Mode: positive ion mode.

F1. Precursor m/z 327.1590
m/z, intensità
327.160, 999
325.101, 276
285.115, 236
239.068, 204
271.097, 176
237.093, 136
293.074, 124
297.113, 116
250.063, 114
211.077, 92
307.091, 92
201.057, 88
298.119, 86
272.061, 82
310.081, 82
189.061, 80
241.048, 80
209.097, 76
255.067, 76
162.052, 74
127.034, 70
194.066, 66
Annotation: Tentative composition C20H23O4+. Eluted at 3.5 min.

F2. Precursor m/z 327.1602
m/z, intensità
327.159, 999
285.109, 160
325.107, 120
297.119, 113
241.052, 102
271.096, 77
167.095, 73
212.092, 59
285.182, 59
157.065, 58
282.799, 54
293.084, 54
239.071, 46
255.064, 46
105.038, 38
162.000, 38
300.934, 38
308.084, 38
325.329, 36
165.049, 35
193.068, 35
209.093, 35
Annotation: Tentative composition C20H23O4+. A better scan would help confirm this. Eluted at 3.5 min.

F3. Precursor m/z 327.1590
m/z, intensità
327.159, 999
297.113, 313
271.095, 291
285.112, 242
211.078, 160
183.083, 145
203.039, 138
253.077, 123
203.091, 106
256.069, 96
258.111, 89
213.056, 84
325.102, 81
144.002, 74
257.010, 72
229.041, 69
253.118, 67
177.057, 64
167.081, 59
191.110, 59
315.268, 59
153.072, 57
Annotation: Tentative composition C20H23O4+. Eluted at 3.6 min.

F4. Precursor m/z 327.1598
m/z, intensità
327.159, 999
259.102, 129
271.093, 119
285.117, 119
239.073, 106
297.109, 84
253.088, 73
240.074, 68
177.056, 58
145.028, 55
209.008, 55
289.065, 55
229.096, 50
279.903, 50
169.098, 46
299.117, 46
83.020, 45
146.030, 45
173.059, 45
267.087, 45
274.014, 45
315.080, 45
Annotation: Likely formula C20H22O4 ([M+H]+, ion C20H23O4+). Eluted at 3.6 min.

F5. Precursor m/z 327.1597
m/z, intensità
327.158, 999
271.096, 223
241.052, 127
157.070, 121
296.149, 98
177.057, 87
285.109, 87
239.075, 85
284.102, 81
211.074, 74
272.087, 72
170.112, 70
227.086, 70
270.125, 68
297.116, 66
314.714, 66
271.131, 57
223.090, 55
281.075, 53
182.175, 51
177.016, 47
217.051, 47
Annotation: Likely formula C20H22O4 ([M+H]+, ion C20H23O4+). Eluted at 3.6 min.

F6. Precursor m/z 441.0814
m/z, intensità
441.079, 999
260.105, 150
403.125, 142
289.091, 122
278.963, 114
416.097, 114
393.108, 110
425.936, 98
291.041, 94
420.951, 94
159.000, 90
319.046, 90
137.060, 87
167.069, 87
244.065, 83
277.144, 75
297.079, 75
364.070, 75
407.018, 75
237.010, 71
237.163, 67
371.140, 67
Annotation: Tentative composition C20H18NaO10+. Another ion of the same compound would help confirm this. Eluted at 3.6 min.

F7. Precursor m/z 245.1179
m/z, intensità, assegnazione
245.116, 999, precursor
189.053, 526, C11H9O3+ (C4H8 lost)
229.087, 155, C14H13O3+ (CH4 lost)
219.083, 83, 
243.110, 74, 
167.082, 71, 
198.990, 68, 
142.078, 62, 
131.047, 59, 
187.042, 59, 
145.066, 56, C10H9O+
190.065, 51, 
203.071, 48, C12H11O3+ (C3H6 lost)
152.061, 39, 
Annotation: Likely formula C15H16O3 ([M+H]+, ion C15H17O3+). Class: Coumarins and derivatives. Eluted at 3.8 min.
Chance of each structure for C15H16O3 [M+H]+: Osthole, COc1ccc2ccc(=O)oc2c1CC=C(C)C, p=43% | something else, p=57%

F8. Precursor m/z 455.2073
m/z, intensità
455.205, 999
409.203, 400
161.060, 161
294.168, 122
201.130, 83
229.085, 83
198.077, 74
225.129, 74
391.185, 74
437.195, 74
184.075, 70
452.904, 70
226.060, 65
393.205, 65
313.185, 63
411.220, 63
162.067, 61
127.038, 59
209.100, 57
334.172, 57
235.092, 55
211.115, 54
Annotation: Tentative composition C26H31O7+. Eluted at 3.8 min.

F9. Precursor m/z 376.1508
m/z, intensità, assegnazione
376.149, 999, precursor
130.065, 214, C9H8N+
179.077, 72, 
170.062, 65, C8H12NOS+
304.015, 64, 
354.210, 51, 
229.123, 46, 
322.124, 46, C20H20NOS+ (C2H2N2 lost)
367.132, 46, 
362.658, 45, 
298.088, 42, 
266.080, 41, 
265.070, 39, C17H13OS+
184.086, 37, C11H10N3+
305.167, 37, C20H21N2O+ (C2HNS lost)
90.976, 35, 
254.056, 34, 
131.068, 32, 
138.128, 32, 
149.064, 32, 
251.077, 32, 
267.066, 32, 
Annotation: Tentative composition C22H22N3OS+. A better scan would help confirm this. Eluted at 3.9 min.

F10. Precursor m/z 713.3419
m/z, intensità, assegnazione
713.341, 999, precursor
685.352, 149, 
159.093, 62, 
686.345, 51, 
284.143, 44, 
256.145, 43, C15H18N3O+
355.118, 31, 
381.195, 30, 
642.305, 29, C34H40N7O6+ (C3H5NO lost)
195.111, 27, 
474.215, 27, 
500.266, 23, 
205.097, 22, C11H13N2O2+
285.137, 22, 
616.283, 21, C32H38N7O6+ (C5H7NO lost)
398.221, 21, 
643.329, 20, C34H43N8O5+ (C3H2O2 lost)
120.081, 19, C8H10N+
517.168, 17, C27H25N4O7+
528.262, 17, 
257.152, 16, 
588.293, 16, 
Annotation: Likely formula C37H44N8O7 ([M+H]+, ion C37H45N8O7+). Eluted at 3.9 min.
Chance of each structure for C37H44N8O7 [M+H]+: CC1NC(=O)CNC(=O)CNC(=O)C(Cc2ccccc2)NC(=O)C(Cc2c[nH]c3ccccc23)NC(=O)C2CCCN2C(=O)C2CCCN2C1=O (in silico), p=21% | something else, p=79%

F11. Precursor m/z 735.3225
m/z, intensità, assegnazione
735.321, 999, precursor
707.326, 128, C36H44N8NaO6+ (CO lost)
715.348, 74, 
708.332, 65, 
733.208, 64, 
714.349, 59, 
376.140, 49, 
732.753, 41, 
593.287, 38, 
177.057, 37, 
522.242, 35, 
732.320, 32, 
560.289, 27, 
651.310, 27, 
733.158, 27, 
202.066, 27, 
487.045, 27, 
577.228, 27, 
146.052, 26, 
444.183, 26, 
636.296, 26, 
480.964, 25, 
Annotation: Tentatively Citrusin II, CC1NC(=O)C2CCCN2C(=O)CNC(=O)CNC(=O)C(Cc2c[nH]c3ccccc23)NC(=O)C(Cc2ccccc2)NC(=O)C2CCCN2C1=O or a related isomer (C37H44N8O7, [M+Na]+). A better scan would help confirm this. Eluted at 3.9 min.

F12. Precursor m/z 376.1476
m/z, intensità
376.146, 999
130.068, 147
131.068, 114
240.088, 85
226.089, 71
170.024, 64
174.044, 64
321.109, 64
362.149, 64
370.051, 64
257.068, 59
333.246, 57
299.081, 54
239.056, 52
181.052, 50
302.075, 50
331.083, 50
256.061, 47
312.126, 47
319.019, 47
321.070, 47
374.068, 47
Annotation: Tentative composition C22H22N3OS+. A better scan would help confirm this. Eluted at 4.0 min.

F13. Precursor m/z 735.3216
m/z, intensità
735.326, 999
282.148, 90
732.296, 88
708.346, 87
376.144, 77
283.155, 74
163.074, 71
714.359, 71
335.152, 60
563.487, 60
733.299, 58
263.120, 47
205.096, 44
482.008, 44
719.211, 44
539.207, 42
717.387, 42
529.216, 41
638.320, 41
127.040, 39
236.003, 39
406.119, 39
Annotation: Tentatively Citrusin II, CC1NC(=O)C2CCCN2C(=O)CNC(=O)CNC(=O)C(Cc2c[nH]c3ccccc23)NC(=O)C(Cc2ccccc2)NC(=O)C2CCCN2C1=O or a related isomer (C37H44N8O7, [M+Na]+). A better scan would help confirm this. Eluted at 4.0 min.

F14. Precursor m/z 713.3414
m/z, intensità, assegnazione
713.339, 999, precursor
685.358, 334, 
159.090, 140, 
686.353, 116, 
284.138, 115, C16H18N3O2+
381.188, 112, 
353.190, 82, 
513.683, 74, 
519.239, 72, 
588.291, 66, 
517.271, 63, 
341.148, 54, 
221.125, 53, 
205.091, 50, 
447.943, 50, 
556.277, 49, 
620.400, 49, 
587.833, 47, 
147.046, 46, 
652.719, 46, 
262.079, 43, 
410.206, 43, 
Annotation: Likely formula C37H44N8O7 ([M+H]+, ion C37H45N8O7+). A better scan would help confirm this. Eluted at 4.0 min.
Chance of each structure for C37H44N8O7 [M+H]+: CC1NC(=O)CNC(=O)CNC(=O)C(Cc2ccccc2)NC(=O)C(Cc2c[nH]c3ccccc23)NC(=O)C2CCCN2C(=O)C2CCCN2C1=O (in silico), p=19% | something else, p=81%

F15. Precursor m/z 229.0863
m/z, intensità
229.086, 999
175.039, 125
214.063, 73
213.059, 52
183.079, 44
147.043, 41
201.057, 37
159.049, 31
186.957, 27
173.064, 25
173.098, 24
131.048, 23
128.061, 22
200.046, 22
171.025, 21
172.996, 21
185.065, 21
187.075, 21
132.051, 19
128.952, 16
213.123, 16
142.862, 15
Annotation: Ion formula C14H13O3+; adduct and structure open. A better scan would help confirm this. Eluted at 4.0 min.

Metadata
Sample origin: Citrus sinensis
Mass spectrometer: maXis 4G
Preparation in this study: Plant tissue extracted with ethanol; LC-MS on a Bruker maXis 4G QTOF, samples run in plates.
Genotype: rootstock: Swingle
Hlb disease rating: 3
Strain: Valencia
Material: Budwood
Health: Sick
Dataset: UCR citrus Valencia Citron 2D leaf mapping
